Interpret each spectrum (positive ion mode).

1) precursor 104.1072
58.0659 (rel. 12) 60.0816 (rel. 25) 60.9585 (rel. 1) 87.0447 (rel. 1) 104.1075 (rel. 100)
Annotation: Tentatively Choline, C[N+](C)(C)CCO or a related isomer (C5H14NO, [M]+). Likely class: Organonitrogen compounds. tR 0.8 min.
Ranked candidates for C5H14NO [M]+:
Choline, C[N+](C)(C)CCO (0.47)
not listed (0.53)
Peak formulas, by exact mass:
58.0659 C3H8N+ loss of C2H6O
60.0816 C3H10N+ loss of C2H4O
104.1075 C5H14NO+ precursor

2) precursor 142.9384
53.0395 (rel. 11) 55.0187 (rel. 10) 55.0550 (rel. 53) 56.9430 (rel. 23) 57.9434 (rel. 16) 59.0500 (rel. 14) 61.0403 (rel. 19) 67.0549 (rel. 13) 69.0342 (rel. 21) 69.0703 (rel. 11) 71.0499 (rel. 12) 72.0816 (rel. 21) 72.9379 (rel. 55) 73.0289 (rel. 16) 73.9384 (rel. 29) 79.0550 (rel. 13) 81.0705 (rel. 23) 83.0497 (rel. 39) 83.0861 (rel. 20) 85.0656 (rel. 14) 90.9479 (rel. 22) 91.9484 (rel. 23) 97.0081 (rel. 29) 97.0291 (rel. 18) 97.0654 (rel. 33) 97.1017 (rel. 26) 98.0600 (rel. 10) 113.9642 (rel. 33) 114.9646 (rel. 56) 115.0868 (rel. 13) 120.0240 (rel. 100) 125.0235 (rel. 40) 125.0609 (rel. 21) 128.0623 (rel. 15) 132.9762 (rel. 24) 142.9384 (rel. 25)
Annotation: Formula: undetermined. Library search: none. tR 1.3 min.

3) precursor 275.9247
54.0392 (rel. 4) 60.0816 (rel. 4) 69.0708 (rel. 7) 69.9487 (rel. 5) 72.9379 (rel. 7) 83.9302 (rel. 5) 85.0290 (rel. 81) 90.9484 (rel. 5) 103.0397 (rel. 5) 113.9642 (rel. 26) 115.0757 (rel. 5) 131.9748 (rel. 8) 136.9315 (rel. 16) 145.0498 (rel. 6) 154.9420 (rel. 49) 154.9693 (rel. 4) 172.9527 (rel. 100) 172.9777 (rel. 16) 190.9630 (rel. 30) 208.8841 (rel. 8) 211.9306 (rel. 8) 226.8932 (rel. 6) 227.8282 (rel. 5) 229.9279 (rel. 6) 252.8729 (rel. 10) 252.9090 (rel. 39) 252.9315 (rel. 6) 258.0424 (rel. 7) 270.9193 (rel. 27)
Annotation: Reads as inorganic or metal-containing ion. tR 1.3 min.

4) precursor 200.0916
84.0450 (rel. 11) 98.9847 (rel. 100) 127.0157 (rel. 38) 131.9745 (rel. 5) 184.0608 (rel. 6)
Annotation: Ion formula C9H14NO4+; adduct and structure open. This scan alone may not settle the call. Some main peaks are unassigned, so the spectrum may be mixed. tR 0.5 min.

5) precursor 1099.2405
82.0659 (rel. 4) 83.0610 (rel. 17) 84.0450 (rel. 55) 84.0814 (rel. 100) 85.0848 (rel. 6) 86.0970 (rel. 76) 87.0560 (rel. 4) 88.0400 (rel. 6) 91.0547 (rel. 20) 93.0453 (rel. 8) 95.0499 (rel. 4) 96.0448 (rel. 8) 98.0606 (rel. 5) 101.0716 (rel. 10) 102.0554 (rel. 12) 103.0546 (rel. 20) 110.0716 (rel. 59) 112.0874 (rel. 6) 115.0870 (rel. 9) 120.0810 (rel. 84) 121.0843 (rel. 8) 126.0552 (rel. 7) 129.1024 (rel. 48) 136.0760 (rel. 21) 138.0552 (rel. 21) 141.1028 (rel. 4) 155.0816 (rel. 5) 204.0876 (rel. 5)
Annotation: Low-mass fragments fit 120.0810 C8H10N+, 115.0870 C5H11N2O+, 112.0874 C5H10N3+, 110.0716 C5H8N3+, 103.0546 C8H7+, 102.0554 C4H8NO2+, 101.0716 C4H9N2O+, 96.0448 C5H6NO+, 93.0453 C5H5N2+, 91.0547 C7H7+, 88.0400 C3H6NO2+, 86.0970 C5H12N+, 84.0814 C5H10N+, 84.0450 C4H6NO+, 83.0610 C4H7N2+. Formula: undetermined. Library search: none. tR 2.5 min.

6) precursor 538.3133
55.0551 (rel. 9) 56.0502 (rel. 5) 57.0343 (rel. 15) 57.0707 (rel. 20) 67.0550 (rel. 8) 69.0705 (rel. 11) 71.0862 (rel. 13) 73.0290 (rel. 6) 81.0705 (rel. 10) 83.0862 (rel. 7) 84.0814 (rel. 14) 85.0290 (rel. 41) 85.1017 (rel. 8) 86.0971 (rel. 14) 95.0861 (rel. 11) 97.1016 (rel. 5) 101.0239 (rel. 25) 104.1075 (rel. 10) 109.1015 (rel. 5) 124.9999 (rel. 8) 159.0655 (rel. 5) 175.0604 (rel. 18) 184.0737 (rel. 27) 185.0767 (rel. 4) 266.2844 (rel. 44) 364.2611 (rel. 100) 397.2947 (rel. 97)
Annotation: Tentative composition C25H49NO9P+. Likely class: Glycerophospholipids. tR 3.0 min.
Peak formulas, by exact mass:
55.0551 C4H7+
56.0502 C3H6N+
57.0343 C3H5O+
57.0707 C4H9+
67.0550 C5H7+
69.0705 C5H9+
71.0862 C5H11+
73.0290 C3H5O2+
81.0705 C6H9+
83.0862 C6H11+
84.0814 C5H10N+
85.0290 C4H5O2+
85.1017 C6H13+
86.0971 C5H12N+
95.0861 C7H11+
97.1016 C7H13+
101.0239 C4H5O3+
104.1075 C5H14NO+
109.1015 C8H13+
124.9999 C2H6O4P+
159.0655 C7H11O4+
175.0604 C7H11O5+
184.0737 C5H15NO4P+
266.2844 C18H36N+
364.2611 C18H39NO4P+
397.2947 C23H41O5+

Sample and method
Species: Mus musculus
Acquired on: Q Exactive Plus
Preparation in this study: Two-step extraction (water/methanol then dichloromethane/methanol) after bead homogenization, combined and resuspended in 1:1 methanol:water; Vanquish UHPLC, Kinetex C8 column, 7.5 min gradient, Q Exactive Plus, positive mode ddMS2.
Health: influenza
Treatment: influenza A virus infection
Extract: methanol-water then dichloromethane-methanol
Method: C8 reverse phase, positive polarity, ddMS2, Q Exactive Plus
Material: lung tissue
Latitude and longitude as deposited: 35.19 N, 97.44 W
Data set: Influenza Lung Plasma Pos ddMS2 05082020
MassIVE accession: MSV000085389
